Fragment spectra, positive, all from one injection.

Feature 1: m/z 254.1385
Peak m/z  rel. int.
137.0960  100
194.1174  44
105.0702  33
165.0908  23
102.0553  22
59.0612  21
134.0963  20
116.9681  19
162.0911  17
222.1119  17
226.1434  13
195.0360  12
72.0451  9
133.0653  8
Ion formula probably C13H20NO4+. Confidence 0.80. Retention 118 s.
Peaks:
- 72.0451 C3H6NO+
- 102.0553 C4H8NO2+
- 105.0702 C8H9+
- 133.0653 C9H9O+
- 134.0963 C9H12N+
- 137.0960 C9H13O+
- 162.0911 C10H12NO+ (C3H8O3 lost)
- 165.0908 C10H13O2+ (C3H7NO2 lost)
- 194.1174 C11H16NO2+ (C2H4O2 lost)

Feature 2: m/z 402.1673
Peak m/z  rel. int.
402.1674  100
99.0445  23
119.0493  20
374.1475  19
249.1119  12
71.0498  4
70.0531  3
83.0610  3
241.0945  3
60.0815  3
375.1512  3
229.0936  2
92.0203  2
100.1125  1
Likely formula C23H25NO4 ([M+Na]+, ion C23H25NNaO4+). Another ion of the same compound would help confirm this. Confidence 0.85. Retention 157 s.
Peaks:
- 60.0815 C3H10N+
- 71.0498 C4H7O+
- 99.0445 C5H7O2+
- 100.1125 C6H14N+
- 119.0493 C8H7O+
- 249.1119 C14H17O4+
- 402.1674 C23H25NNaO4+ precursor

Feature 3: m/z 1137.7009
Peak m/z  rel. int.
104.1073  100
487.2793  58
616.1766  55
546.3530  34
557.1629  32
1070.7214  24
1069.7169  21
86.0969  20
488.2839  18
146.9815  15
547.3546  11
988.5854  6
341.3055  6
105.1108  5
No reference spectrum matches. Formula: undetermined. Low-mass fragments fit 104.1073 C5H14NO+, 86.0969 C5H12N+. Commonly read as 104.1073 (choline), 86.0969 (leucine or isoleucine immonium), though other structures fit. Retention 301 s.

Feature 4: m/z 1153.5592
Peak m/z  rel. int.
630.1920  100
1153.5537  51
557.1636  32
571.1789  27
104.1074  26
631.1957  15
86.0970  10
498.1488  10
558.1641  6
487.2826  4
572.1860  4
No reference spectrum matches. Formula: undetermined. Low-mass fragments fit 104.1074 C5H14NO+, 86.0970 C5H12N+. Commonly read as 104.1074 (choline), though other structures fit. Retention 301 s.

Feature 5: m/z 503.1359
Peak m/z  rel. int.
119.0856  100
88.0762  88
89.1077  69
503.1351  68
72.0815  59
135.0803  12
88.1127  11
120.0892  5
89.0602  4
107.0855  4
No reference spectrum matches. Candidate ion formulas, none certain: C16H27N2O16+ (80% of fragment height). Low-mass fragments fit 119.0856 C9H11+, 89.1077 C4H13N2+, 88.1127 C5H14N+, 88.0762 C4H10NO+, 72.0815 C4H10N+. Retention 135 s.

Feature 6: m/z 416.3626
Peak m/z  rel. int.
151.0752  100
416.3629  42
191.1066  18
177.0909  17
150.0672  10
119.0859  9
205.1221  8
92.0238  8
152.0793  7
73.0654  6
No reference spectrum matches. Formula: undetermined. Low-mass fragments fit 119.0859 C9H11+, 73.0654 C4H9O+. Retention 562 s.

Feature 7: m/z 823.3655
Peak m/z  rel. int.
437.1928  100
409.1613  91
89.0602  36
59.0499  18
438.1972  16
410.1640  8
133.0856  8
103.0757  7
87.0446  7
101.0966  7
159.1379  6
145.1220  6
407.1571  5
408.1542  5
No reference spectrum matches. Formula: undetermined. Low-mass fragments fit 103.0757 C5H11O2+, 101.0966 C6H13O+, 89.0602 C4H9O2+, 87.0446 C4H7O2+. Commonly read as 89.0602 (polyethylene glycol unit), though other structures fit. Retention 120 s.

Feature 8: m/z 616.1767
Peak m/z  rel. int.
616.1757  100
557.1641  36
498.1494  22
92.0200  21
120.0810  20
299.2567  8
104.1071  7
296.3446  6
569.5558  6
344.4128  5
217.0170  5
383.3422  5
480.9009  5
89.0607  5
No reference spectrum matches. Formula: undetermined. Low-mass fragments fit 120.0810 C8H10N+, 104.1071 C5H14NO+. Commonly read as 120.0810 (phenylalanine immonium), 104.1071 (choline), though other structures fit. Retention 396 s.

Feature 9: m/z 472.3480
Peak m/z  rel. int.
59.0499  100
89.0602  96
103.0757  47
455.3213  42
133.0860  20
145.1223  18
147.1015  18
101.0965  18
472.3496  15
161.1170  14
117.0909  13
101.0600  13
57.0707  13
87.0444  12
Likely formula C22H46O9 ([M+NH4]+, ion C22H50NO9+). Likely class: Organooxygen compounds. Confidence 0.89. Retention 115 s.
Peaks:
- 57.0707 C4H9+
- 59.0499 C3H7O+
- 87.0444 C4H7O2+
- 89.0602 C4H9O2+
- 101.0600 C5H9O2+
- 101.0965 C6H13O+
- 103.0757 C5H11O2+
- 117.0909 C6H13O2+
- 133.0860 C6H13O3+
- 145.1223 C8H17O2+
- 147.1015 C7H15O3+
- 161.1170 C8H17O3+
- 472.3496 C22H50NO9+ precursor

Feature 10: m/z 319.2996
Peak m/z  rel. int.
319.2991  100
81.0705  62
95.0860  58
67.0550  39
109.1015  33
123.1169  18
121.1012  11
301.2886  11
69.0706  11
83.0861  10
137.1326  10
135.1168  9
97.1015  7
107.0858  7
Likely formula C22H40O2 ([M+H-H2O]+, ion C22H39O+). Confidence 0.84. Retention 381 s.
Peaks:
- 67.0550 C5H7+
- 69.0706 C5H9+
- 81.0705 C6H9+
- 83.0861 C6H11+
- 95.0860 C7H11+
- 97.1015 C7H13+
- 107.0858 C8H11+
- 109.1015 C8H13+
- 121.1012 C9H13+
- 123.1169 C9H15+
- 135.1168 C10H15+
- 137.1326 C10H17+
- 319.2991 C22H39O+ precursor

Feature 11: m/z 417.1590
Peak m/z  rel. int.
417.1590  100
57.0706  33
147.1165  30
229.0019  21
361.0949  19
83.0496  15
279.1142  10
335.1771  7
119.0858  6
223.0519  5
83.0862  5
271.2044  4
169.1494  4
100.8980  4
Tentatively CC(C)(C)c1ccc(OP2OCC3(COP(O)OC3)CO2)c(C(C)(C)C)c1 or a related isomer (C19H30O6P2, [M+H]+). Confidence 0.51. Retention 364 s.
Peaks:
- 57.0706 C4H9+
- 83.0496 C5H7O+
- 83.0862 C6H11+
- 119.0858 C9H11+
- 147.1165 C11H15+
- 223.0519 C11H12O3P+
- 335.1771 C19H28O3P+ (H3O3P lost)
- 417.1590 C19H31O6P2+ precursor
Ranked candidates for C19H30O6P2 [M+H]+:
- CC(C)(C)c1ccc(OP2OCC3(COP(O)OC3)CO2)c(C(C)(C)C)c1: 39%
- other: 61%

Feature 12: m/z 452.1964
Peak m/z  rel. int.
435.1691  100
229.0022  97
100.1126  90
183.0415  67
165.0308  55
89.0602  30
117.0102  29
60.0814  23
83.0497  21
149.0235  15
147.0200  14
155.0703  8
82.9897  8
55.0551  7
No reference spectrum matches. Formula: undetermined. Low-mass fragments fit 155.0703 C8H11O3+, 100.1126 C6H14N+, 89.0602 C4H9O2+, 83.0497 C5H7O+, 60.0814 C3H10N+. Commonly read as 89.0602 (polyethylene glycol unit), though other structures fit. Retention 226 s.

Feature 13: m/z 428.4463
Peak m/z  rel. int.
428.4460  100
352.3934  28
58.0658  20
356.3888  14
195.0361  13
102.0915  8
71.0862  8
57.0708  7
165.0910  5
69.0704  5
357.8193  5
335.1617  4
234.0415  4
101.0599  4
Ion formula probably C27H58NO2+. Retention 573 s.

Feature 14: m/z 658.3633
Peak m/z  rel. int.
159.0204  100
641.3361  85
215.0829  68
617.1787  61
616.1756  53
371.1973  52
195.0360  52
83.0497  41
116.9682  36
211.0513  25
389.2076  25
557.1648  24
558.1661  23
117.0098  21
Ion formula probably C33H58NO8P2+. Another ion of the same compound would help confirm this. Retention 282 s.

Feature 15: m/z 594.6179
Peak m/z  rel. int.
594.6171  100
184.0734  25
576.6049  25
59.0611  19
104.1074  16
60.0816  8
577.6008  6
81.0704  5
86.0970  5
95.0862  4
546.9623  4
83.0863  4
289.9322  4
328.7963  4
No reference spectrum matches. Formula: undetermined. Low-mass fragments fit 104.1074 C5H14NO+, 95.0862 C7H11+, 86.0970 C5H12N+, 83.0863 C6H11+, 81.0704 C6H9+. Commonly read as 104.1074 (choline), though other structures fit. Retention 488 s.

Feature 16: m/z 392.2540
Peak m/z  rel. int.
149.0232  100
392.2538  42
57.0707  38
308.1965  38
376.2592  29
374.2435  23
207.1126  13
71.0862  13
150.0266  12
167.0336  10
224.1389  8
Likely formula C21H33N3O4 ([M+H]+, ion C21H34N3O4+). Confidence 0.87. Retention 144 s.
Peaks:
- 57.0707 C4H9+
- 71.0862 C5H11+
- 149.0232 C8H5O3+
- 167.0336 C8H7O4+
- 207.1126 C11H15N2O2+
- 392.2538 C21H34N3O4+ precursor
Ranked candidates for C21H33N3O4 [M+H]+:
- CC(C)(C)C(=O)Nc1cc(NC(=O)C(C)(C)C)c(O)c(NC(=O)C(C)(C)C)c1 (in silico): 19%
- other: 81%

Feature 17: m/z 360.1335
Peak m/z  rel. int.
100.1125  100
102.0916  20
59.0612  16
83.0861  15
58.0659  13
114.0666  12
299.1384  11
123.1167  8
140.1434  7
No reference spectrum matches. Formula: undetermined. Low-mass fragments fit 140.1434 C9H18N+, 123.1167 C9H15+, 114.0666 C4H8N3O+, 102.0916 C5H12NO+, 100.1125 C6H14N+, 83.0861 C6H11+. Retention 103 s.

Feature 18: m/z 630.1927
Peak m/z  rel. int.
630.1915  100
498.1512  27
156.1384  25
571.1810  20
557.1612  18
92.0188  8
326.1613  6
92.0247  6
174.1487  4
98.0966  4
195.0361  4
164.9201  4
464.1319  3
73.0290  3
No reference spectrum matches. Formula: undetermined. Mass differences fit C5H8O4 to 498.1512. Low-mass fragments fit 156.1384 C9H18NO+, 98.0966 C6H12N+, 92.0247 C4H2N3+, 73.0290 C3H5O2+. Retention 363 s.

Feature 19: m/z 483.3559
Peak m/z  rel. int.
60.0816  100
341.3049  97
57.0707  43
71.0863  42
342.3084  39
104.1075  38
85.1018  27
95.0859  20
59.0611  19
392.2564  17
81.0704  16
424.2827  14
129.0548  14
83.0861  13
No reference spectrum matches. Formula: undetermined. Low-mass fragments fit 129.0548 C6H9O3+, 104.1075 C5H14NO+, 95.0859 C7H11+, 85.1018 C6H13+, 83.0861 C6H11+, 81.0704 C6H9+, 71.0863 C5H11+, 59.0611 C2H7N2+. Commonly read as 104.1075 (choline), though other structures fit. Retention 294 s.

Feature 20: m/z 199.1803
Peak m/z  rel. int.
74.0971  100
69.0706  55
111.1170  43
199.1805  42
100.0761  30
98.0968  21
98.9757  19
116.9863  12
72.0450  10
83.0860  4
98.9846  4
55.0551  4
Likely formula C11H22N2O ([M+H]+, ion C11H23N2O+). Confidence 0.80. Retention 228 s.
Peaks:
- 55.0551 C4H7+
- 69.0706 C5H9+
- 72.0450 C3H6NO+
- 74.0971 C4H12N+
- 83.0860 C6H11+
- 98.0968 C6H12N+
- 100.0761 C5H10NO+ (C6H13N lost)
- 111.1170 C8H15+ (C3H8N2O lost)
- 199.1805 C11H23N2O+ precursor
Ranked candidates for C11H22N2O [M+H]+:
- 3-cyclohexyl-1,1-diethylurea, CCN(CC)C(=O)NC1CCCCC1: 18%
- other: 82%

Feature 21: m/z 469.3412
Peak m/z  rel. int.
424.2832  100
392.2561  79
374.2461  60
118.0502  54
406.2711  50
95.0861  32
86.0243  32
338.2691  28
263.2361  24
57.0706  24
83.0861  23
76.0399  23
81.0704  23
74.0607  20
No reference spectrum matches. Formula: undetermined. Low-mass fragments fit 118.0502 C4H8NO3+, 95.0861 C7H11+, 86.0243 C3H4NO2+, 83.0861 C6H11+, 81.0704 C6H9+, 76.0399 C2H6NO2+, 74.0607 C3H8NO+, 57.0706 C4H9+. Retention 294 s.

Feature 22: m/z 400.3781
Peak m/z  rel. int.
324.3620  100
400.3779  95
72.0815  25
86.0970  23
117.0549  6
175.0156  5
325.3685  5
Likely formula C24H49NO3 ([M+H]+, ion C24H50NO3+). Retention 367 s.

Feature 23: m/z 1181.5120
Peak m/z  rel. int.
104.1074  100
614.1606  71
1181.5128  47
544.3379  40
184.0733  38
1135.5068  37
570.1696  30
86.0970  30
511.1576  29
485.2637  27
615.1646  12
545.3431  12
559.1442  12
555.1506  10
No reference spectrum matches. Formula: undetermined. Low-mass fragments fit 104.1074 C5H14NO+, 86.0970 C5H12N+. Commonly read as 104.1074 (choline), though other structures fit. Retention 246 s.

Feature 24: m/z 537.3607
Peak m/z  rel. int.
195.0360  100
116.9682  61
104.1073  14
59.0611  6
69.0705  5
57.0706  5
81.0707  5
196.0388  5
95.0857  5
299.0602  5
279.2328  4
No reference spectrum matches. Formula: undetermined. Low-mass fragments fit 104.1073 C5H14NO+, 81.0707 C6H9+, 69.0705 C5H9+. Retention 428 s.

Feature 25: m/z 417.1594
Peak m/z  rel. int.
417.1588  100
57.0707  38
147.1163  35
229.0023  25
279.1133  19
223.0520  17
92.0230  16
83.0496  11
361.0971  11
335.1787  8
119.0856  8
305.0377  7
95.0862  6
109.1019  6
Tentatively CC(C)(C)c1ccc(OP2OCC3(COP(O)OC3)CO2)c(C(C)(C)C)c1 or a related isomer (C19H30O6P2, [M+H]+). Confidence 0.50. Retention 338 s.
Peaks:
- 57.0707 C4H9+
- 83.0496 C5H7O+
- 95.0862 C7H11+
- 109.1019 C8H13+
- 119.0856 C9H11+
- 147.1163 C11H15+
- 223.0520 C11H12O3P+
- 229.0023 C5H11O6P2+
- 279.1133 C8H25O6P2+
- 335.1787 C19H28O3P+ (H3O3P lost)
- 361.0971 C15H23O6P2+ (C4H8 lost)
- 417.1588 C19H31O6P2+ precursor
Ranked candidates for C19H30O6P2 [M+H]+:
- CC(C)(C)c1ccc(OP2OCC3(COP(O)OC3)CO2)c(C(C)(C)C)c1: 39%
- other: 61%

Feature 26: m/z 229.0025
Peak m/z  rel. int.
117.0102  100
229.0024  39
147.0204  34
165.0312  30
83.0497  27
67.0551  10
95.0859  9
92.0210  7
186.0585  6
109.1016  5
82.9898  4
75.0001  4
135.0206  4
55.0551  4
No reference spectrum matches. Formula: undetermined. Retention 215 s.

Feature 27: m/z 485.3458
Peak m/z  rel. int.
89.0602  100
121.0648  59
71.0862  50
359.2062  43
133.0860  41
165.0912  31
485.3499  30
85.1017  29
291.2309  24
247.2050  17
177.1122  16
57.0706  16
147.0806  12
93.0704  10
Tentatively CCCCCCCCCc1ccc(OCCOCCOCCOCCOCCOCCO)cc1 or a related isomer (C27H48O7, [M+H]+). Confidence 0.51. Retention 209 s.
Peaks:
- 57.0706 C4H9+
- 71.0862 C5H11+
- 85.1017 C6H13+
- 93.0704 C7H9+
- 121.0648 C8H9O+
- 147.0806 C10H11O+
- 165.0912 C10H13O2+
- 485.3499 C27H49O7+ precursor
Ranked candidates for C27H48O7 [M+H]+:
- CCCCCCCCCc1ccc(OCCOCCOCCOCCOCCOCCO)cc1: 12%
- CCCCCCC(C)(C)c1ccc(OCCOCCOCCOCCOCCOCCO)cc1: 12%
- other: 76%

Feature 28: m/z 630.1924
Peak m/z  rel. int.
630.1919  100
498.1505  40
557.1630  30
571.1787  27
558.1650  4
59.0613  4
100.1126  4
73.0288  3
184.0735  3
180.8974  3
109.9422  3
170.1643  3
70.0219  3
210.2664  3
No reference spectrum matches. Formula: undetermined. Mass differences fit C5H8O4 to 498.1505. Low-mass fragments fit 100.1126 C6H14N+, 73.0288 C3H5O2+. Retention 412 s.

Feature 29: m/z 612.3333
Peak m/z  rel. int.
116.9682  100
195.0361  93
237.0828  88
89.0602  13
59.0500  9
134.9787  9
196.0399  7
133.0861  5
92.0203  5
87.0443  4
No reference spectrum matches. Formula: undetermined. Low-mass fragments fit 133.0861 C6H13O3+, 89.0602 C4H9O2+. Retention 124 s.

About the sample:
Sample origin: Homo sapiens
Instrument: Q-Exactive MS
Study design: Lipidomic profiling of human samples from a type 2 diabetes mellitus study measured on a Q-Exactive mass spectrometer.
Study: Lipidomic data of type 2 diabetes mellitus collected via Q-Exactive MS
